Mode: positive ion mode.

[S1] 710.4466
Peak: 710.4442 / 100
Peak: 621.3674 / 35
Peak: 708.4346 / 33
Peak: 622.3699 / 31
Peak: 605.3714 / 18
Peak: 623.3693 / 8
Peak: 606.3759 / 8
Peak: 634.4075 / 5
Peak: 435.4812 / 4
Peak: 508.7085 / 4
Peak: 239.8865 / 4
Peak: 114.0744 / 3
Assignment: Formula candidates: C36H65NNaO11+ (score 0.10, explains 84%). tR 16.1 min.

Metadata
Organism or sample type: Theonella swinhoei
Mass spectrometer: Q Exactive
Preparation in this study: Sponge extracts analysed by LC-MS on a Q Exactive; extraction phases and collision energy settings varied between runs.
Project: Theonella swinhoei (white chemotype)
